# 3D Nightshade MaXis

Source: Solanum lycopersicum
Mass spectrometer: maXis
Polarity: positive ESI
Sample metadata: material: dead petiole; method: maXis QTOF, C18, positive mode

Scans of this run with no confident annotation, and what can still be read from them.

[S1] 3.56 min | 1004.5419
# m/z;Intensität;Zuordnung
1004.544;1.00;C49H82NO20+ (precursor)
255.209;0.33;
115.039;0.15;C5H7O3+
97.028;0.12;C5H5O2+
273.220;0.12;
416.346;0.11;
161.131;0.11;
986.530;0.11;C49H80NO19+ loss of H2O
114.089;0.09;
127.040;0.08;
578.401;0.08;
133.051;0.07;
274.225;0.06;
256.206;0.05;C18H26N+
ID: Ion C49H82NO20+, likely [M+H]+ of C49H81NO20; structure open. Likely class: Steroids and steroid derivatives. Estimated probability 0.80.

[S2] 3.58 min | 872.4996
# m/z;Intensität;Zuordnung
872.499;1.00;C44H74NO16+ (precursor)
255.209;0.25;
416.350;0.18;
161.133;0.10;
273.222;0.09;
854.486;0.09;C44H72NO15+ loss of H2O
145.049;0.08;
417.356;0.07;
114.092;0.07;C6H12NO+
97.029;0.06;C5H5O2+
855.499;0.06;
147.118;0.05;
870.484;0.05;
115.038;0.05;C5H7O3+
ID: Ion C44H74NO16+, likely [M+H]+ of C44H73NO16; structure open. Likely class: Steroids and steroid derivatives. Estimated probability 0.97.
Ranked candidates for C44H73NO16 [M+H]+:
- CC1CCC2(NC1)OC1CC3C4CCC5CC(OC6OC(CO)C(OC7OC(CO)C(O)C(O)C7OC7OCC(O)C(O)C7O)C(O)C6O)CCC5(C)C4CCC3(C)C1C2C, p=0.07
- CC1CCC2(NC1)OC1CC3C4CCC5CC(OC6OC(CO)C(O)C(OC7OCC(O)C(O)C7O)C6OC6OC(CO)C(O)C(O)C6O)CCC5(C)C4CCC3(C)C1C2C (in silico), p=0.03
- other, p=0.90

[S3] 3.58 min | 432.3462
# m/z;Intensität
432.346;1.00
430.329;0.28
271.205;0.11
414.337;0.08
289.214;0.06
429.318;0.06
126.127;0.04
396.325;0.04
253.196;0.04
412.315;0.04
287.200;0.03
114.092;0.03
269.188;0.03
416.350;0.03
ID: Ion C27H46NO3+, likely [M+H]+ of C27H45NO3; structure open.

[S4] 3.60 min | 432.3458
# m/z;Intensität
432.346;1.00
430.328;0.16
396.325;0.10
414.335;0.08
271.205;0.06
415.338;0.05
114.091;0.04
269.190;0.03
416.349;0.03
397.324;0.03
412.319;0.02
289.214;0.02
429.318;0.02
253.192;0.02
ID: Ion C27H46NO3+, likely [M+H]+ of C27H45NO3; structure open.

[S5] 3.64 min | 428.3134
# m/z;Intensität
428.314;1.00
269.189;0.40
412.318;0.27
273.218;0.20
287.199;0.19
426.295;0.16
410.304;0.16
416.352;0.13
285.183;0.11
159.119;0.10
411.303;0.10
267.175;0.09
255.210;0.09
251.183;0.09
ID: Ion C27H42NO3+, likely [M+H]+ of C27H41NO3; structure open.

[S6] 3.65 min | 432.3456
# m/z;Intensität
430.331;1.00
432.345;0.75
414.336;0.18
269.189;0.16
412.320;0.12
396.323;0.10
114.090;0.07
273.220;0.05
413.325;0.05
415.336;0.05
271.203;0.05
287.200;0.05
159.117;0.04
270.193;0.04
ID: Ion C27H46NO3+, likely [M+H]+ of C27H45NO3; structure open.

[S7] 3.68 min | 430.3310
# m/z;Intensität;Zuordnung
430.331;1.00;C27H44NO3+ (precursor)
269.189;0.17;C19H25O+ loss of C8H19NO2
428.314;0.09;
412.319;0.07;C27H42NO2+ loss of H2O
270.193;0.04;
251.178;0.03;
414.332;0.03;
114.091;0.02;C6H12NO+
416.353;0.02;
413.325;0.02;
289.213;0.01;
126.126;0.01;
287.200;0.01;C19H27O2+ loss of C8H17NO
124.112;0.01;C8H14N+
ID: [M+H]+ of C27H43NO3; a weak lead is CC1CCC2(NC1)OC1CC3C4CC=C5CC(O)CCC5(C)C4C(O)CC3(C)C1C2C or something close to it. Likely class: Steroids and steroid derivatives. Estimated probability 0.50.
Ranked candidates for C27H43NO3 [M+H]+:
- CC1CCC2(NC1)OC1CC3C4CC=C5CC(O)CCC5(C)C4C(O)CC3(C)C1C2C, p=0.06
- CC1CCC2(NC1)OC1CC3C4C(O)C=C5CC(O)CCC5(C)C4CCC3(C)C1C2C, p=0.06
- CC1CCC2(NC1)OC1CC3C4CC=C5CC(O)CCC5(C)C4CC(O)C3(C)C1C2C, p=0.03
- other, p=0.85

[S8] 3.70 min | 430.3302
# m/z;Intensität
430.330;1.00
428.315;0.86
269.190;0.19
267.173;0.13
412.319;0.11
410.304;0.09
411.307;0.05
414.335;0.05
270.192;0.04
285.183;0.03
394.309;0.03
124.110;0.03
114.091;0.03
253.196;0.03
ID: Best ion formula, uncertain: C27H44NO3+.

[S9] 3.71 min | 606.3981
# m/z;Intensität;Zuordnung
606.398;1.00;C34H56NO8+ (precursor)
255.210;0.41;
416.351;0.29;
161.131;0.22;
588.392;0.11;C34H54NO7+ loss of H2O
127.038;0.09;
273.222;0.09;
417.350;0.08;C31H45+ loss of C3H11NO8
435.273;0.08;C25H39O6+ loss of C9H17NO2
114.093;0.07;
578.402;0.07;C33H56NO7+ loss of CO
256.211;0.07;
463.267;0.07;C26H39O7+ loss of C8H17NO
430.329;0.05;
ID: Ion C34H56NO8+, likely [M+H]+ of C34H55NO8; structure open. Estimated probability 0.71.
Ranked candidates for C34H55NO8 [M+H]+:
- COC(=O)C1OC(OC2CCC3(C)C(CCC4C3CCC3(C)C4CC4OC5(CCC(C)CN5)C(C)C43)C2)C(O)C(O)C1O (in silico), p=0.13
- other, p=0.87

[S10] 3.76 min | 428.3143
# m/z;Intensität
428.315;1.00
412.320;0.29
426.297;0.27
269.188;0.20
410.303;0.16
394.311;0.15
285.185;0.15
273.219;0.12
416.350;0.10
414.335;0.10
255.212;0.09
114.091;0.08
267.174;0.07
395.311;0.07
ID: The ion is C27H42NO3+.

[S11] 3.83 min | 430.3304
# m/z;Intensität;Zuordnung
430.330;1.00;C27H44NO3+ (precursor)
428.311;0.17;
269.188;0.15;C19H25O+ loss of C8H19NO2
414.334;0.14;
412.320;0.12;C27H42NO2+ loss of H2O
394.308;0.10;C27H40NO+ loss of 2 H2O
396.323;0.07;
114.092;0.04;C6H12NO+
161.132;0.04;
415.336;0.04;
413.323;0.04;
416.351;0.04;
289.215;0.04;C19H29O2+ loss of C8H15NO
285.187;0.04;
ID: Ion C27H44NO3+, likely [M+H]+ of C27H43NO3; structure open. Likely class: Steroids and steroid derivatives. Estimated probability 0.94.
Ranked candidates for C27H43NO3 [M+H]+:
- CC1CCC2(NC1)OC1CC3C4C(O)C=C5CC(O)CCC5(C)C4CCC3(C)C1C2C, p=0.16
- CC1CCC2(NC1)OC1CC3C4CC=C5CC(O)CCC5(C)C4C(O)CC3(C)C1C2C, p=0.12
- CC1CCC2(NC1)OC1CC3C4CC=C5CC(O)CCC5(C)C4(O)CCC3(C)C1C2C, p=0.05
- CC1CCC2(NC1)OC1C(O)C3C4CC=C5CC(O)CCC5(C)C4CCC3(C)C1C2C, p=0.04
- CC1CCC2(NC1)OC1CC3C4CC(=O)C5CC(O)CCC5(C)C4CCC3(C)C1C2C (in silico), p=0.03
- other, p=0.60

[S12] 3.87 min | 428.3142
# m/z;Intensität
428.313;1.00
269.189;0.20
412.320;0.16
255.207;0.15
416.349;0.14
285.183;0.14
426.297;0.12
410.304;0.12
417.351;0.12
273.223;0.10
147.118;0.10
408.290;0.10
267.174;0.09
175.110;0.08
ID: Best ion formula, uncertain: C27H42NO3+.

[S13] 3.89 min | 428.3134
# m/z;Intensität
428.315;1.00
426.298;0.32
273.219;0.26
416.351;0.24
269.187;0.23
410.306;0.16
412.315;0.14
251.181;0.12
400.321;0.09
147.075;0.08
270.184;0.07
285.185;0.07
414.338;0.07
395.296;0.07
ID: The ion is C27H42NO3+. A better scan would help confirm this.

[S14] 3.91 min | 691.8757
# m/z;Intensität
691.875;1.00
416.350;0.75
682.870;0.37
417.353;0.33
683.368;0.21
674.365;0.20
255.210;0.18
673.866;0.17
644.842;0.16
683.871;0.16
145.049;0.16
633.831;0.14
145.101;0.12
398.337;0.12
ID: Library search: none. No formula scored well. Neutral losses: H2O to 673.866. By mass alone: 145.101 C11H13+.

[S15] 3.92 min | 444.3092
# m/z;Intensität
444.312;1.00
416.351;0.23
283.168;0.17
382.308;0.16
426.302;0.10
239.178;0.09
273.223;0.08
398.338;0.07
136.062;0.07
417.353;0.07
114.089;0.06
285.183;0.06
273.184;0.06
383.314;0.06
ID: Best ion formula, uncertain: C27H42NO4+. A better scan would help confirm this.
